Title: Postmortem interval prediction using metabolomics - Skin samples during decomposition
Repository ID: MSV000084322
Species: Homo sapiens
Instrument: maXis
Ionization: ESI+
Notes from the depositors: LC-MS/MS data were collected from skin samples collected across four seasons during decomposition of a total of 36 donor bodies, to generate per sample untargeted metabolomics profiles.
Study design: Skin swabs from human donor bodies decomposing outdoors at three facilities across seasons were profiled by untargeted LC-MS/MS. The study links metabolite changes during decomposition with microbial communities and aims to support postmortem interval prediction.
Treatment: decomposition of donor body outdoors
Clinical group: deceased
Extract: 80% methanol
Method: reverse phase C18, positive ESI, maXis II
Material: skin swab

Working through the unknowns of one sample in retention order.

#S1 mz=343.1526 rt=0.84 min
91.051|33; 105.033|391 "C7H5O+ benzoyl"; 129.054|21; 135.032|29; 157.075|29; 163.074|1000 "C10H11O2+ (piece *CC(C)OC(=O)c1ccccc1)"; 164.077|161; 183.023|21; 197.068|24; 209.075|25; 211.092|22; 227.053|29; 245.145|30; 263.045|29; 265.247|21; 282.988|23; 301.096|26; 321.011|42; 321.190|30; 341.122|27
Call: Likely Di(propylene glycol) dibenzoate, CC(COCC(C)OC(=O)c1ccccc1)OC(=O)c1ccccc1 (C20H22O5, [M+H]+). This scan alone may not settle the call. Estimated probability 0.76.
Candidates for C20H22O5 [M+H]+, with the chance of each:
- Di(propylene glycol) dibenzoate, CC(COCC(C)OC(=O)c1ccccc1)OC(=O)c1ccccc1 76%
- other 24%

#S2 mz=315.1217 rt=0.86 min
105.032|103 "C7H5O+ benzoyl"; 149.029|54; 149.059|1000 "C9H9O2+ (piece *CCOC(=O)c1ccccc1)"; 150.063|105; 157.085|26
Call: Likely Diethylene glycol dibenzoate, O=C(OCCOCCOC(=O)c1ccccc1)c1ccccc1 (C18H18O5, [M+H]+). Estimated probability 0.83.
Candidates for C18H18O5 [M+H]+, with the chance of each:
- Diethylene glycol dibenzoate, O=C(OCCOCCOC(=O)c1ccccc1)c1ccccc1 83%
- other 17%

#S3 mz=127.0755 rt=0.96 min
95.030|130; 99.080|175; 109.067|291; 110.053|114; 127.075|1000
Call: Best ion formula, uncertain: C7H11O2+.

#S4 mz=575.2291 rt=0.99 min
163.063|87; 170.982|68; 189.014|58; 233.070|80; 261.063|107 "C10H13O8+"; 261.109|269 "C13H18NaO4+"; 263.044|61; 303.109|80 "C13H19O8+"; 311.187|83 "C17H27O5+"; 337.034|82; 337.104|652; 338.038|118; 338.116|96; 339.112|73; 339.231|58; 349.031|65; 349.159|73; 364.900|66; 365.044|132; 365.095|285; 365.137|1000; 366.105|76; 366.141|389; 367.105|68 "C17H19O9+"; 385.046|75; 409.012|62; 417.153|97; 573.135|66
Call: Likely formula C31H36O9 ([M+Na]+, ion C31H36NaO9+). This scan alone may not settle the call. Estimated probability 0.73.

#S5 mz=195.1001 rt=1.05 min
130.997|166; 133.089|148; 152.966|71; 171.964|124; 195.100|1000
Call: Best ion formula, uncertain: C11H15O3+. This scan alone may not settle the call.

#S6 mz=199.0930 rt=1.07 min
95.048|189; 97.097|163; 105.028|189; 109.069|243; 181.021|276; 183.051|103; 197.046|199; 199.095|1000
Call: Best ion formula, uncertain: C8H16NaO4+. Another ion of the same compound would help confirm this.

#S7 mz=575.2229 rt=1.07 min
163.045|80; 181.079|65; 217.075|67; 233.057|134 "C14H10NaO2+"; 248.042|61; 261.073|125; 261.109|506 "C13H18NaO4+"; 262.099|76; 283.034|95; 291.139|74; 297.064|74 "C13H13O8+"; 311.043|65 "C13H11O9+"; 317.034|70; 319.094|99; 337.035|71; 337.102|988 "C18H18NaO5+"; 338.044|89; 338.106|95; 338.120|131; 340.280|74; 341.112|82 "C21H18NaO3+"; 365.060|154 "C18H14NaO7+"; 365.131|1000; 366.127|358; 367.140|68; 429.303|86; 538.170|73; 571.041|73
Call: Likely formula C31H36O9 ([M+Na]+, ion C31H36NaO9+). This scan alone may not settle the call. Estimated probability 0.74.

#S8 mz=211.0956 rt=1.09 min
105.034|416 "C7H5O+ benzoyl"; 106.032|70; 123.065|68 "C4H11O4+ (loss of C7H4)"; 141.059|56; 149.020|86; 149.061|1000 "C9H9O2+ (piece *CCOC(=O)c1ccccc1)"; 150.048|79; 150.067|89; 161.985|65; 162.009|27; 175.105|21; 187.910|73; 196.913|68
Call: Likely 2-(2-Hydroxyethoxy)ethyl benzoate, O=C(OCCOCCO)c1ccccc1 (C11H14O4, [M+H]+). Likely class: Benzene and substituted derivatives. Estimated probability 0.74.
Candidates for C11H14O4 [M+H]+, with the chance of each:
- 2-(2-Hydroxyethoxy)ethyl benzoate, O=C(OCCOCCO)c1ccccc1 74%
- other 26%

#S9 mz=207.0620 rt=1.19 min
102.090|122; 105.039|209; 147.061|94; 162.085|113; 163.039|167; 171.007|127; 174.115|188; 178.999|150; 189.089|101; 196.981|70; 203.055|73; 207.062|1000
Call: Best ion formula, uncertain: C9H12NaO4+. This scan alone may not settle the call.

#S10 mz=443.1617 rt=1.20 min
158.090|92; 163.072|94 "C8H12NaO2+"; 167.107|101 "C10H15O2+"; 197.973|56; 209.080|47; 212.068|119; 233.077|1000 "C11H14NaO4+"; 233.171|40; 234.083|72; 234.253|27; 241.033|126; 255.115|251 "C20H15+ (loss of C2H13NaO8)"; 261.093|85 "C9H18NaO7+ (loss of C13H10O)"; 263.167|87 "C16H23O3+ (loss of C6H5NaO5)"; 273.072|152 "C13H14NaO5+ (loss of C9H14O3)"; 279.073|92; 293.004|25; 298.028|114; 306.081|119; 315.085|161; 343.154|130; 353.065|81; 356.244|92; 380.863|128; 398.032|126
Call: Best ion formula, uncertain: C22H28NaO8+. This scan alone may not settle the call. Estimated probability 0.72.

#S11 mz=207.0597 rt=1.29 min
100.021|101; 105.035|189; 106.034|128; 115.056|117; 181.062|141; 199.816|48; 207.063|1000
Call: Best ion formula, uncertain: C9H12NaO4+. This scan alone may not settle the call.

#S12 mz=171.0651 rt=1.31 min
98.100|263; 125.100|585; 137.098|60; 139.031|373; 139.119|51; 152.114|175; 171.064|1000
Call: Best ion formula, uncertain: C8H11O4+. This scan alone may not settle the call.

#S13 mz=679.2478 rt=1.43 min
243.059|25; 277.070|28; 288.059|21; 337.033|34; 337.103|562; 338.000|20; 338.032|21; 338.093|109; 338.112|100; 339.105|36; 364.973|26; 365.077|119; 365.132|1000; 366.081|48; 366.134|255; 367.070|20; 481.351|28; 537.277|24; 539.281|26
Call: Best ion formula, uncertain: C35H35N8O5S+. This scan alone may not settle the call. Estimated probability 0.63.
Candidates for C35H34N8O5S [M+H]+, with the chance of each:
- [C-]#[N+]C(=Cc1cc2c(s1)-c1ccc(N(C)CCOC(=O)NCc3ccc(COc4nc(N)nc5nc[nH]c45)cc3)cc1C2(C)C)C(=O)OC 16%
- COC(=O)C(C#N)=Cc1cc2c(s1)-c1ccc(N(C)CCOC(=O)NCc3ccc(COc4nc(N)nc5nc[nH]c45)cc3)cc1C2(C)C 7%
- other 77%

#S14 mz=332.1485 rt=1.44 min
105.005|52; 105.030|74; 134.944|71; 146.080|68; 149.059|1000 "C9H9O2+ (loss of C9H13NO3)"; 150.064|203; 160.999|86; 249.073|67 "C13H13O5+ (loss of C5H9N)"; 297.174|31; 306.980|99; 310.043|33; 315.114|53; 316.101|51
Call: Likely formula C18H18O5 ([M+NH4]+, ion C18H22NO5+). This scan alone may not settle the call. Estimated probability 0.71.
Candidates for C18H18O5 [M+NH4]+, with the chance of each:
- Diethylene glycol dibenzoate, O=C(OCCOCCOC(=O)c1ccccc1)c1ccccc1 32%
- other 68%

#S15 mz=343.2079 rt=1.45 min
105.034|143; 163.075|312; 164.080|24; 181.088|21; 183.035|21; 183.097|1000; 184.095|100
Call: Ion formula C16H32NaO6+; adduct and structure open. This scan alone may not settle the call. Some main peaks are unassigned, so the spectrum may be mixed.

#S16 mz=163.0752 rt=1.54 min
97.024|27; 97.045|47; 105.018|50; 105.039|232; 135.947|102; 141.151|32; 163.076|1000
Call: Ion formula C10H11O2+; adduct and structure open. This scan alone may not settle the call.

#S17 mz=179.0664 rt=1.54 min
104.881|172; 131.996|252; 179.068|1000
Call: Best ion formula, uncertain: C8H12NaO3+. Another ion of the same compound would help confirm this.

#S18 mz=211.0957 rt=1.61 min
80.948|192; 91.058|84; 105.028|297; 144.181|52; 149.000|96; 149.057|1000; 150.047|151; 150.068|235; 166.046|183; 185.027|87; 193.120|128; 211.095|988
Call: Ion formula C11H15O4+; adduct and structure open. This scan alone may not settle the call. Some main peaks are unassigned, so the spectrum may be mixed.

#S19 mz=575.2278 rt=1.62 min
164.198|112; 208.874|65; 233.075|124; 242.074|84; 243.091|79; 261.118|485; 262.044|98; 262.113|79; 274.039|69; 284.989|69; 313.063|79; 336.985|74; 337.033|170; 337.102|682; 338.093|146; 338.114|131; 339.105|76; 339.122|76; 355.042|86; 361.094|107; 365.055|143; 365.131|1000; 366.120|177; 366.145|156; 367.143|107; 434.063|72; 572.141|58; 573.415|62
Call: Best ion formula, uncertain: C31H36NaO9+. This scan alone may not settle the call. Some main peaks are unassigned, so the spectrum may be mixed.
